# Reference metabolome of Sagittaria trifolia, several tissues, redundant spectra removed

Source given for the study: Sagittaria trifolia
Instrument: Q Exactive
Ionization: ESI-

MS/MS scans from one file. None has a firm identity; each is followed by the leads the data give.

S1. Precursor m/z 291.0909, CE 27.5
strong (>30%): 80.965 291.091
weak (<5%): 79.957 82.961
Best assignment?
Likely formula C12H20O6S ([M-H]-, ion C12H19O6S-).
Structure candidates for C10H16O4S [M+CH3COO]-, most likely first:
- Camphorsulfonic acid, CC1(C)C2CCC1(CS(=O)(=O)O)C(=O)C2, p=0.11
- not listed, p=0.89
Peaks:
- m/z 80.965 HO3S-
- m/z 291.091 C12H19O6S- (precursor)

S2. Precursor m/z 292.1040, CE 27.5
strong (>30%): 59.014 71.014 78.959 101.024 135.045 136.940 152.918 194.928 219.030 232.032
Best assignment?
[M+HCOO]- of C10H17NO6; a weak lead is Linamarin, CC(C)(C#N)OC1OC(CO)C(O)C(O)C1O or something close to it.

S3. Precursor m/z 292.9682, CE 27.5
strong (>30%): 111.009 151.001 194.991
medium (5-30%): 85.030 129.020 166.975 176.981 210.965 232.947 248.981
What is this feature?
Losses from the precursor: H3PO4 to 194.991. Fragments with one fitting formula: 85.030 C4H5O2-.

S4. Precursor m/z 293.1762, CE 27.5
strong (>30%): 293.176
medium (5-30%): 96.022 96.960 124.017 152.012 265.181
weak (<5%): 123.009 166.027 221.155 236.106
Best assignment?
[M-H]- of C17H26O4: Embelin, CCCCCCCCCCCC1=C(O)C(=O)C=C(O)C1=O, or an isomer much like it. Class: Organooxygen compounds.
Structure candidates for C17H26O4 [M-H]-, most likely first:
- Embelin, CCCCCCCCCCCC1=C(O)C(=O)C=C(O)C1=O, p=0.97
- not listed, p=0.03
Peaks:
- m/z 96.022 C5H4O2-•
- m/z 124.017 C6H4O3-•
- m/z 152.012 C7H4O4-•
- m/z 166.027 C8H6O4-•
- m/z 221.155 C14H21O2-
- m/z 265.181 C16H25O3-
- m/z 293.176 C17H25O4- (precursor)

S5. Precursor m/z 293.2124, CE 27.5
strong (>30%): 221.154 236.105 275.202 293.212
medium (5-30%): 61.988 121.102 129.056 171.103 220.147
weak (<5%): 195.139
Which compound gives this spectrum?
Tentative composition C18H29O3-. This spectrum alone may not be enough to confirm it.
Peaks:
- m/z 121.102 C9H13-
- m/z 129.056 C6H9O3-
- m/z 171.103 C9H15O3-
- m/z 195.139 C12H19O2-
- m/z 220.147 C14H20O2-•
- m/z 221.154 C14H21O2-
- m/z 275.202 C18H27O2-
- m/z 293.212 C18H29O3- (precursor)

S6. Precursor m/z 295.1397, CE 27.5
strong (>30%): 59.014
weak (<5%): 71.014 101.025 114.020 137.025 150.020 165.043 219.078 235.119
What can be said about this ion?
Likely formula C10H20O6 ([M+CH3COO]-, ion C12H23O8-).
Peaks:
- m/z 59.014 C2H3O2-

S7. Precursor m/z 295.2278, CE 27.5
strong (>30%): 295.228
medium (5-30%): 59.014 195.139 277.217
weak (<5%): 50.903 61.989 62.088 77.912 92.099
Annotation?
Ion formula C18H31O3-; adduct and structure open.

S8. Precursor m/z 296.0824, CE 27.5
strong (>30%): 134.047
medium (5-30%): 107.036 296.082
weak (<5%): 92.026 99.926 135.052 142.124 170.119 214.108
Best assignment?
[M-H]- of C11H15N5O3S; best candidate, uncertain: 5'-methylthioadenosine, CSCC1OC(n2cnc3c(N)ncnc32)C(O)C1O.
Structure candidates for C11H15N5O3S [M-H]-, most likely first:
- 5'-methylthioadenosine, CSCC1OC(n2cnc3c(N)ncnc32)C(O)C1O, p=0.52
- not listed, p=0.48
Peaks:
- m/z 107.036 C4H3N4-
- m/z 134.047 C5H4N5-
- m/z 296.082 C11H14N5O3S- (precursor)

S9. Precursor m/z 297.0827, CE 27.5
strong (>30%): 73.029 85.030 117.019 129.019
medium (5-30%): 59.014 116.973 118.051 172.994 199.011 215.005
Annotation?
Likely formula C10H18O10 ([M-H]-, ion C10H17O10-).
Structure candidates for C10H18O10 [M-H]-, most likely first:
- O=C(O)CCC(=O)OC(O)C(O)C(O)C(O)C(O)CO, p=0.31
- not listed, p=0.69
Peaks:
- m/z 59.014 C2H3O2-
- m/z 73.029 C3H5O2-
- m/z 85.030 C4H5O2-
- m/z 117.019 C4H5O4-
- m/z 129.019 C5H5O4-
- m/z 172.994 C2H5O9-
- m/z 199.011 C4H7O9-
- m/z 215.005 C4H7O10-

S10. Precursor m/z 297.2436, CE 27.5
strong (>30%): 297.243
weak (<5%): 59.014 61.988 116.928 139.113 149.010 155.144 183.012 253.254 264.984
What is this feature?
Ion formula C18H33O3-; adduct and structure open.

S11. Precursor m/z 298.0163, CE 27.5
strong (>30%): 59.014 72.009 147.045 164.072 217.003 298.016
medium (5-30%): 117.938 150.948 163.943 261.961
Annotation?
Tentative composition C12H10Cl2N3O2-.
Peaks:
- m/z 59.014 C2H3O2-
- m/z 72.009 C2H2NO2-
- m/z 117.938 C4Cl2-•
- m/z 147.045 C9H7O2-
- m/z 150.948 C3HCl2N2O-
- m/z 163.943 C3Cl2N3O-
- m/z 164.072 C9H10NO2-
- m/z 298.016 C12H10Cl2N3O2- (precursor)

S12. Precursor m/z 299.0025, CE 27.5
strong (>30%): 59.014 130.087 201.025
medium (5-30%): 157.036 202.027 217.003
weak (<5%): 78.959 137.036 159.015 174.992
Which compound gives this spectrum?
Losses from the precursor: H3PO4 to 201.025. Fragments with one fitting formula: 59.014 C2H3O2-.

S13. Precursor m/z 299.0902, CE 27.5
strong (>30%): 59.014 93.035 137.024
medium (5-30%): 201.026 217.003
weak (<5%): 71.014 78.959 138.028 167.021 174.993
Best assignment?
Ranked ion formulas (unconfirmed): C10H20O8P-, score 0.69. Under C10H20O8P-: main product ions: 137.024 C7H5O3-, 93.035 C6H5O-, 59.014 C2H3O2-.

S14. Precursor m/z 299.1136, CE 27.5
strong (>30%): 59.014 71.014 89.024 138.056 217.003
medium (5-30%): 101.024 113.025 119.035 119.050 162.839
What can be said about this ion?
[M-H]- of C14H20O7; probably Salidroside, OCC1OC(OCCc2ccc(O)cc2)C(O)C(O)C1O or a near isomer. Class: Organooxygen compounds.
Structure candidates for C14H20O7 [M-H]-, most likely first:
- Salidroside, OCC1OC(OCCc2ccc(O)cc2)C(O)C(O)C1O, p=0.33
- OCC1OC(OCCc2ccccc2O)C(O)C(O)C1O, p=0.09
- OCC1OC(OCCc2cccc(O)c2)C(O)C(O)C1O, p=0.05
- CC(OC1OC(CO)C(O)C(O)C1O)c1ccccc1O, p=0.05
- not listed, p=0.48
Peaks:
- m/z 59.014 C2H3O2-
- m/z 71.014 C3H3O2-
- m/z 89.024 C3H5O3-
- m/z 101.024 C4H5O3-
- m/z 113.025 C5H5O3-
- m/z 119.035 C4H7O4-
- m/z 119.050 C8H7O-

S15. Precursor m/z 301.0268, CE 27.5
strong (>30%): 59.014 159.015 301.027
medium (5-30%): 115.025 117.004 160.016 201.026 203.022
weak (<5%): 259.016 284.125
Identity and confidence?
Fragments with one fitting formula: 59.014 C2H3O2-. Ranked ion formulas (unconfirmed): C7H14N2O7PS-, score 0.18.

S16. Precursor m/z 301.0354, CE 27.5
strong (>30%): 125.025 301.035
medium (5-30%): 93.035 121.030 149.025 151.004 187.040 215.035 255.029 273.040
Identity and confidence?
Ion formula C15H9O7-; adduct and structure open.
Peaks:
- m/z 121.030 C7H5O2-
- m/z 149.025 C8H5O3-
- m/z 187.040 C11H7O3-
- m/z 215.035 C12H7O4-
- m/z 273.040 C14H9O6-
- m/z 301.035 C15H9O7- (precursor)

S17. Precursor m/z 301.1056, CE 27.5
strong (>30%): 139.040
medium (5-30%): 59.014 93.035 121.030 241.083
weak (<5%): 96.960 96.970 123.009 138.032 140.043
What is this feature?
Ranked ion formulas (unconfirmed): C10H22O8P-, score 0.57. Under C10H22O8P-: main product ions: 139.040 C7H7O3-, 121.030 C7H5O2-, 93.035 C6H5O-, 59.014 C2H3O2-.

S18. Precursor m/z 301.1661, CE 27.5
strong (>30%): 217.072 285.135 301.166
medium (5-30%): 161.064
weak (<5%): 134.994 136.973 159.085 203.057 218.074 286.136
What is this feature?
Ranked ion formulas (unconfirmed): C15H25O6-, score 0.80. Top candidate: [M-H]- of C15H26O6. Under C15H25O6-: assigned ions: 285.135 C14H21O6-, 217.072 C9H13O6-, 134.994 C3H3O6-.

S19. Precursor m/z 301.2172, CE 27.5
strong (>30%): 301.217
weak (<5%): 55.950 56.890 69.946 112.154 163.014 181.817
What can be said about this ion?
Tentative composition C20H29O2-.

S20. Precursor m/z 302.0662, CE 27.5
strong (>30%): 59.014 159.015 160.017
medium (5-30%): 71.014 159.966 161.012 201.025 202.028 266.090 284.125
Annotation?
Tentative composition C10H13ClN5O4-.
Structure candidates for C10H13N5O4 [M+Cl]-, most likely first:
- Nc1ncnc2c(C3OC(CO)C(O)C3O)cnn12, p=0.19
- 2-[(2-amino-6-oxo-1H-purin-9-yl)methoxy]ethyl acetate, CC(=O)OCCOCn1cnc2c(=O)[nH]c(N)nc21, p=0.05
- Nc1nccn2c(C3OC(CO)C(O)C3O)nnc12, p=0.04
- 2-[(2-amino-6-oxo-1H-purin-7-yl)methoxy]ethyl acetate, CC(=O)OCCOCn1cnc2nc(N)[nH]c(=O)c21, p=0.04
- not listed, p=0.68
Peaks:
- m/z 59.014 C2H3O2-
- m/z 71.014 C3H3O2-
- m/z 160.017 C6H7ClNO2-
- m/z 161.012 C5H6ClN2O2-
- m/z 202.028 C8H9ClNO3-
- m/z 266.090 C10H12N5O4-

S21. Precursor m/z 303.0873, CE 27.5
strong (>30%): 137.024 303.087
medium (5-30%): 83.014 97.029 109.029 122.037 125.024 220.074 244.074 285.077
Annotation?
[M-H]- of C16H16O6; a weak lead is Symplocosidin, COc1cc(C2Oc3cc(O)cc(O)c3CC2O)ccc1O or something close to it.
Structure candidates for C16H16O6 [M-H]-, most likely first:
- Symplocosidin, COc1cc(C2Oc3cc(O)cc(O)c3CC2O)ccc1O, p=0.22
- 4'-O-Methylcatechin, COc1ccc(C2Oc3cc(O)cc(O)c3CC2O)cc1O, p=0.18
- not listed, p=0.60
Peaks:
- m/z 83.014 C4H3O2-
- m/z 97.029 C5H5O2-
- m/z 109.029 C6H5O2-
- m/z 122.037 C7H6O2-•
- m/z 125.024 C6H5O3-
- m/z 137.024 C7H5O3-
- m/z 220.074 C12H12O4-•
- m/z 244.074 C14H12O4-•
- m/z 285.077 C16H13O5-
- m/z 303.087 C16H15O6- (precursor)

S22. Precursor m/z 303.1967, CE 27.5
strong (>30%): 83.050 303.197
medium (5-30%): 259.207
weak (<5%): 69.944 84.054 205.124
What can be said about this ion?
Likely formula C19H28O3 ([M-H]-, ion C19H27O3-).
Peaks:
- m/z 83.050 C5H7O-
- m/z 259.207 C18H27O-
- m/z 303.197 C19H27O3- (precursor)

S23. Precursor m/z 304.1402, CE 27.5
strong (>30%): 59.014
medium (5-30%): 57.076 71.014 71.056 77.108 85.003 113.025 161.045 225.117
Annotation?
Likely formula C13H23NO7 ([M-H]-, ion C13H22NO7-).
Peaks:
- m/z 59.014 C2H3O2-
- m/z 71.014 C3H3O2-
- m/z 113.025 C5H5O3-
- m/z 161.045 C6H9O5-

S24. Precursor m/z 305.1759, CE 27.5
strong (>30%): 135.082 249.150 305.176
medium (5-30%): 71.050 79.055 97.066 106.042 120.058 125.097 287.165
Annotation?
Tentatively the lipid FA 18:5;O2 (C18H26O4, [M-H]-).
Peaks:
- m/z 71.050 C4H7O-
- m/z 79.055 C6H7-
- m/z 97.066 C6H9O-
- m/z 125.097 C8H13O-
- m/z 135.082 C9H11O-
- m/z 249.150 C15H21O3-
- m/z 287.165 C18H23O3-
- m/z 305.176 C18H25O4- (precursor)

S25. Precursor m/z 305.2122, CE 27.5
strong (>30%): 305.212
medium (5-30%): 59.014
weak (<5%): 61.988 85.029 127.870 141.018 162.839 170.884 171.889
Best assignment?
Tentative composition C19H29O3-.

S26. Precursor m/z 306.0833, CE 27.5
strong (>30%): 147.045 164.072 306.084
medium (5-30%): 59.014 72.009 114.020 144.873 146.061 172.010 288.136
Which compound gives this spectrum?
Ranked ion formulas (unconfirmed): C11H16NO9-, score 0.89. Top candidate: [M-H]- of C11H17NO9. Under C11H16NO9-: fragments: 172.010 C2H6NO8-, 164.072 C9H10NO2-, 147.045 C9H7O2-, 146.061 C9H8NO-, 114.020 C4H4NO3-, 72.009 C2H2NO2-, 59.014 C2H3O2-.

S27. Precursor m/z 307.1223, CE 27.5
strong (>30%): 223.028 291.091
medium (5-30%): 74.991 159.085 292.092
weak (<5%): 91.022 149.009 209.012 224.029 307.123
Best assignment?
Ranked ion formulas (unconfirmed): C13H23O6S-, score 0.85; C16H20ClN2O2-, score 0.14. Top candidate: [M-H]- of C13H24O6S. Under C13H23O6S-: fragments: 291.091 C12H19O6S-, 223.028 C7H11O6S-, 159.085 C8H15OS-, 74.991 C2H3OS-.

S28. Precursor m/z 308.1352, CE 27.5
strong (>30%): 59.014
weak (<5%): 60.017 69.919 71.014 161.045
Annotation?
Likely formula C12H23NO8 ([M-H]-, ion C12H22NO8-).
Peaks:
- m/z 59.014 C2H3O2-

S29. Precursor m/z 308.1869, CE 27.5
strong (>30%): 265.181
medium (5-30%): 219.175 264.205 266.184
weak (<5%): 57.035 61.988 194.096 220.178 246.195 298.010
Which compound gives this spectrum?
Losses from the precursor: HNCO to 265.181. Ranked ion formulas (unconfirmed): C17H26NO4-, score 0.83. Top candidate: [M-H]- of C17H27NO4. Under C17H26NO4-: peaks explained: 265.181 C16H25O3-, 219.175 C15H23O-.

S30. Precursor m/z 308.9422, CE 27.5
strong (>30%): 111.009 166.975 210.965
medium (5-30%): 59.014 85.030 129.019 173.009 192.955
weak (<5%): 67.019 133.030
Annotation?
Losses from the precursor: H3PO4 to 210.965. Fragments with one fitting formula: 85.030 C4H5O2-, 59.014 C2H3O2-.

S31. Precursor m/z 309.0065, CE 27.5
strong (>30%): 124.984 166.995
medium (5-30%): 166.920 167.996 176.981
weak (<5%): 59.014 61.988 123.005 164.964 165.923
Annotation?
Likely inorganic or metal-containing ion.

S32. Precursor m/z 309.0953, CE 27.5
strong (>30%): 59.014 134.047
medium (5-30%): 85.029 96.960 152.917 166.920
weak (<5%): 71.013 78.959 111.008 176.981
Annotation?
Ranked ion formulas (unconfirmed): C11H13N6O5-, score 0.82. Top candidate: [M-H]- of C11H14N6O5. Under C11H13N6O5-: peaks explained: 134.047 C5H4N5-, 111.008 C5H3O3-, 85.029 C4H5O2-, 71.013 C3H3O2-, 59.014 C2H3O2-.

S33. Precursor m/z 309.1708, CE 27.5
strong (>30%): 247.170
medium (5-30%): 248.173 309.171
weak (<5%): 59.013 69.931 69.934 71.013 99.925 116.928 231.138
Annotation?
Likely formula C17H26O5 ([M-H]-, ion C17H25O5-).
Peaks:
- m/z 247.170 C16H23O2-
- m/z 309.171 C17H25O5- (precursor)

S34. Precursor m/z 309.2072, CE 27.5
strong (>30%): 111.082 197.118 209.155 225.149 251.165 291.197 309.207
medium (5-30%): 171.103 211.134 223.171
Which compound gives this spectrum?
Tentative composition C18H29O4-. This spectrum alone may not be enough to confirm it.
Peaks:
- m/z 111.082 C7H11O-
- m/z 171.103 C9H15O3-
- m/z 197.118 C11H17O3-
- m/z 209.155 C13H21O2-
- m/z 211.134 C12H19O3-
- m/z 223.171 C14H23O2-
- m/z 225.149 C13H21O3-
- m/z 251.165 C15H23O3-
- m/z 291.197 C18H27O3-
- m/z 309.207 C18H29O4- (precursor)
